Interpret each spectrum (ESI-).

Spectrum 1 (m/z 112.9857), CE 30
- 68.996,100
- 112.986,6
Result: Ion C2F3O2-, likely [M-H]- of C2HF3O2; structure open. Class: Carboxylic acids and derivatives. A better scan would help confirm this. Confidence 0.92. RT 800 s.
Annotated peaks: 112.986 precursor; 68.996 CF3- loss of CO2
Ranked candidates for C2HF3O2 [M-H]-: Trifluoroacetic acid, O=C(O)C(F)(F)F: 48%; 2,2-difluoro-2-hydroxyacetyl fluoride, O=C(F)C(O)(F)F: 9%; difluoromethyl carbonofluoridate, O=C(F)OC(F)F: 4%; none of these: 39%

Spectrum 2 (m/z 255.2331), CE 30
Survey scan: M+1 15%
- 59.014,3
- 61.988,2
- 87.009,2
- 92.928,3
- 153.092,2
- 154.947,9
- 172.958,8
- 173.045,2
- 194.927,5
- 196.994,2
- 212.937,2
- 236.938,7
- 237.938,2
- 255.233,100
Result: Ion formula C16H31O2-; adduct and structure open. RT 798 s.

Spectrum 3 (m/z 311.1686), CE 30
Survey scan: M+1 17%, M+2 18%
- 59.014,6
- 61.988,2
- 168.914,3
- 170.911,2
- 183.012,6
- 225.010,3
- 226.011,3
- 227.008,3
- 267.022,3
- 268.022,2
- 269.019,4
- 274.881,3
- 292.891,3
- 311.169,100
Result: Best ion formula, uncertain: C17H27O3S-. RT 804 s.

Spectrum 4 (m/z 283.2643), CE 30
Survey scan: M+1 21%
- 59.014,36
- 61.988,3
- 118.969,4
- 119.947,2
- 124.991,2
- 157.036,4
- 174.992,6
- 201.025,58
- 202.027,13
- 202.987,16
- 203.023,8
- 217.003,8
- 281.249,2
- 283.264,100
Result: Ion C18H35O2-, likely [M-H]- of C18H36O2; structure open. RT 795 s.

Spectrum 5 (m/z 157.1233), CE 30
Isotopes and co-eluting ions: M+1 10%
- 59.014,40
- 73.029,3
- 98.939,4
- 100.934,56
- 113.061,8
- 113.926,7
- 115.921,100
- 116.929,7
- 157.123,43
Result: Best ion formula, uncertain: C9H17O2-. Much of the strong signal is not assigned to this ion. RT 805 s.

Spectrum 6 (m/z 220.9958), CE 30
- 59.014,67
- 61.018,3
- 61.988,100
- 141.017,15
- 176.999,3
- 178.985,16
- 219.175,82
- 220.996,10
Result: Precursor loses C2H2O to 178.985. Fragments with one fitting formula: 59.014 C2H3O2-. RT 794 s.

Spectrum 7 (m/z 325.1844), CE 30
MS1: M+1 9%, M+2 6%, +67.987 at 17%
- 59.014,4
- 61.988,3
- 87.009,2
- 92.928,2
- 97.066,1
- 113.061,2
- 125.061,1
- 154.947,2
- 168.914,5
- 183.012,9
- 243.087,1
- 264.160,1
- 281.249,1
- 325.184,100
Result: Best ion formula, uncertain: C18H29O3S-. Class: Benzene and substituted derivatives. Confidence 0.81. RT 800 s.
Annotated peaks: 325.184 precursor; 183.012 C8H7O3S-; 125.061 C7H9O2-; 113.061 C6H9O2-; 97.066 C6H9O-; 87.009 C3H3O3-; 59.014 C2H3O2-

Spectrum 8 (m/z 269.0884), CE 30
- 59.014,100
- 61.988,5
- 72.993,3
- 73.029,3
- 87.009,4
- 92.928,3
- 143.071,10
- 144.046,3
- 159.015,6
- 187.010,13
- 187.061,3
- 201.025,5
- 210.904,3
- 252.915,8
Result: Tentative formulas, best first: C9H17O9- (score 0.56, explains 69%). If C9H17O9-: main product ions: 201.025 C4H9O9-, 187.010 C3H7O9-, 159.015 C2H7O8-, 143.071 C7H11O3-, 59.014 C2H3O2-. The spectrum may be mixed. RT 795 s.

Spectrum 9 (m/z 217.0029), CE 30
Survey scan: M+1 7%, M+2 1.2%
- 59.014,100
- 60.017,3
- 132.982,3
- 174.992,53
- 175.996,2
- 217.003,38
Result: Precursor loses C2H2O to 174.992. Fragments with one fitting formula: 59.014 C2H3O2-. RT 804 s.

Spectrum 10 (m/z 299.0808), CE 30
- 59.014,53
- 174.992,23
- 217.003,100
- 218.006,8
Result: Tentative formulas, best first: C10H19O8S- (score 0.95, explains 75%). If C10H19O8S-: fragment formulas: 217.003 C4H9O8S-, 174.992 C2H7O7S-, 59.014 C2H3O2-. The spectrum may be mixed. RT 797 s.

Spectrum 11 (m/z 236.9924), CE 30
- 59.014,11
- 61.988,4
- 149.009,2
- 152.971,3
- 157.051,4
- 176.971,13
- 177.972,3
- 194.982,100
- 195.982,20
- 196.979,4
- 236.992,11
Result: Reads as inorganic or metal-containing ion. Confidence 0.80. RT 795 s.

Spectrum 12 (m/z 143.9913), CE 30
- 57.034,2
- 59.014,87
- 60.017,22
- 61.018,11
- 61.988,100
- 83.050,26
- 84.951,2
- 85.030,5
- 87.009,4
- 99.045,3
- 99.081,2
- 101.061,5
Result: Probably not a sample metabolite as such: salt cluster ion, C2H3NO5Na-. Confidence 0.97. RT 801 s.

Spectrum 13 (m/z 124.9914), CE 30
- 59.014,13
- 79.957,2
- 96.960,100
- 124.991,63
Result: Likely Ethyl sulfate, CCOS(=O)(=O)O (C2H6O4S, [M-H]-). Class: Organic sulfuric acids and derivatives. Confidence 0.88. RT 797 s.
Annotated peaks: 124.991 precursor; 96.960 HO4S- hydrogen sulfate; 59.014 C2H3O2- loss of H2O2S
Ranked candidates for C2H6O4S [M-H]-: Ethyl sulfate, CCOS(=O)(=O)O: 88%; none of these: 12%

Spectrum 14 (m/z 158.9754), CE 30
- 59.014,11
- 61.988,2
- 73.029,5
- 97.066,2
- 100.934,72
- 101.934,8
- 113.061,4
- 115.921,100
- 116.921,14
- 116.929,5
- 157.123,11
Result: Reads as inorganic or metal-containing ion. Confidence 0.80. RT 802 s.

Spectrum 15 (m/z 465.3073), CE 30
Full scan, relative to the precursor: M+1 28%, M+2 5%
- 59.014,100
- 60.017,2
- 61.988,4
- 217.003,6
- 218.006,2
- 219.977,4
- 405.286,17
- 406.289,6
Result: Precursor loses C2H4O2 to 405.286. Fragments with one fitting formula: 59.014 C2H3O2-. RT 802 s.

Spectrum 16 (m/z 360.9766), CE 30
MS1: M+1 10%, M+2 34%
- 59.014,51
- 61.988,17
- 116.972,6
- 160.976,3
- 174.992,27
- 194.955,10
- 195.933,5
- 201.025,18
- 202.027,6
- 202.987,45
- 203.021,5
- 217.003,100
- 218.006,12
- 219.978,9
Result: Tentative formulas, best first: C8H12ClN2O8P2- (score 0.75, explains 73%). Fragments with one fitting formula: 59.014 C2H3O2-. RT 800 s.

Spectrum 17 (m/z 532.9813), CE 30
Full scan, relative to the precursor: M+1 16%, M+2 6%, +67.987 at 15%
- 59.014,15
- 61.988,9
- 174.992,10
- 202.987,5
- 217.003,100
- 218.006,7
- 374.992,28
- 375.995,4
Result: Tentative formulas, best first: C17H13N2O14S2- (score 0.21, explains 97%). Fragments with one fitting formula: 59.014 C2H3O2-. RT 804 s.

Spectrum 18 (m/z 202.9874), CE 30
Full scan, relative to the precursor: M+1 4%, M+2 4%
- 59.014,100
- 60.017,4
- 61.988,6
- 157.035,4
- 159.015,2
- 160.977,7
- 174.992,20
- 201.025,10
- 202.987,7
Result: Tentative formulas, best first: C3H9O6P2- (score 0.17, explains 43%). Precursor loses CO to 174.992. Fragments with one fitting formula: 59.014 C2H3O2-. RT 799 s.

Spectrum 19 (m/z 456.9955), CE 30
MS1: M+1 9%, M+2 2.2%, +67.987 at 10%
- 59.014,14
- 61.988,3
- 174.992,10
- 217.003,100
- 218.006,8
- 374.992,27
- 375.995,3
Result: Reads as metal adduct ion. Confidence 0.57. RT 800 s.

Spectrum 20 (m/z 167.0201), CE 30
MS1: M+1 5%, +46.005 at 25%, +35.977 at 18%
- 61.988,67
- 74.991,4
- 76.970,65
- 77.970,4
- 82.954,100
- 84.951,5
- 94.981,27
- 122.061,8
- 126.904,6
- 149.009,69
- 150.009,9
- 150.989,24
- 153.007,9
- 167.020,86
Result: Probably not a sample metabolite as such: magnesium adduct ion, MgC3H10NO3Cl-. Confidence 0.72. RT 803 s.

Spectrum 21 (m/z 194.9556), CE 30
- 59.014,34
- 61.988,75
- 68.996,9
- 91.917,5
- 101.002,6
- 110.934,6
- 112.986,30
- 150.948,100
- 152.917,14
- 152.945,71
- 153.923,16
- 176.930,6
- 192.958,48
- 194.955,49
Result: Precursor loses C2H2O to 152.945. RT 805 s.

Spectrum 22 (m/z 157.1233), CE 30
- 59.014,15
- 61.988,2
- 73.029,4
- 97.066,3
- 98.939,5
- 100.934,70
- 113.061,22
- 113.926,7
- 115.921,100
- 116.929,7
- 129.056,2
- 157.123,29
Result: Best ion formula, uncertain: C9H17O2-. Much of the strong signal is not assigned to this ion. The spectrum may be mixed. RT 794 s.

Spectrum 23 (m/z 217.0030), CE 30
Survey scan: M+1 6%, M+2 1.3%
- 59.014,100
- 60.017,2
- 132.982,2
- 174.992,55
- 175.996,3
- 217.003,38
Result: Precursor loses C2H2O to 174.992. Fragments with one fitting formula: 59.014 C2H3O2-. RT 794 s.

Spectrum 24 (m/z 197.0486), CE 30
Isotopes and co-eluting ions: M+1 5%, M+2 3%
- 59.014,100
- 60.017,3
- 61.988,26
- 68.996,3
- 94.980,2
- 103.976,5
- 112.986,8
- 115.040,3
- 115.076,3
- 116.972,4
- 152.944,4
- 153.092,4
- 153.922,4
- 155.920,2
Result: Tentative formulas, best first: C6H13O5S- (score 0.56, explains 39%). Fragments with one fitting formula: 59.014 C2H3O2-. RT 797 s.

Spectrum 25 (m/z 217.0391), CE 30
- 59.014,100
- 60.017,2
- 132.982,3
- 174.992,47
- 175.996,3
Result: Tentative formulas, best first: C5H13O7S- (score 0.11, explains 78%). Precursor loses C3H6 to 174.992. Fragments with one fitting formula: 59.014 C2H3O2-. The spectrum may be mixed. RT 799 s.

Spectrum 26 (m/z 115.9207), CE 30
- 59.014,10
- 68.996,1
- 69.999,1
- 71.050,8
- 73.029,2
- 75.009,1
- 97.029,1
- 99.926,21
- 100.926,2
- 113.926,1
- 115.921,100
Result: No annotation. RT 804 s.

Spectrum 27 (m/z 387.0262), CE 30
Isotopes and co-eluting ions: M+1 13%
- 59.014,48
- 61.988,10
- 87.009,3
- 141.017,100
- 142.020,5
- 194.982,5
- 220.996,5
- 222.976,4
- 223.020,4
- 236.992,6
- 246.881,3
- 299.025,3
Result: Probably not a sample metabolite as such: salt cluster ion, C10H15O10Na4-. Confidence 0.86. RT 801 s.

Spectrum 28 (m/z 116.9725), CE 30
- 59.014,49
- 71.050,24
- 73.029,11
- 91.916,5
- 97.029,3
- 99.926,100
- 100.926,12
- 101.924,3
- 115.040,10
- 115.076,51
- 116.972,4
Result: No annotation. RT 803 s.

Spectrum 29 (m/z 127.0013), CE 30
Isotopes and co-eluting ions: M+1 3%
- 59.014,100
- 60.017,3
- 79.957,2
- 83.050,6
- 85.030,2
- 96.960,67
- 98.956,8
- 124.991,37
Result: Fragments with one fitting formula: 59.014 C2H3O2-. RT 802 s.

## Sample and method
Sample origin: Homo sapiens
Mass spectrometer: Thermo Q Exactive Orbitrap
Preparation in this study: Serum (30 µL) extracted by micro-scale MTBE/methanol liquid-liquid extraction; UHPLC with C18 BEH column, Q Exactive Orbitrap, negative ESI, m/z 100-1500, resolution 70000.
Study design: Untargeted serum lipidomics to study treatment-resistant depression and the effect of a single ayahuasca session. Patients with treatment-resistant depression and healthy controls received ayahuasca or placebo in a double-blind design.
Treatment: placebo
Material: blood serum
Clinical group: healthy control
This injection: chromatography: Reversed phase; ACQUITY UPLC BEH C18 (50 x 2.1 mm, 1.7 µm)
Data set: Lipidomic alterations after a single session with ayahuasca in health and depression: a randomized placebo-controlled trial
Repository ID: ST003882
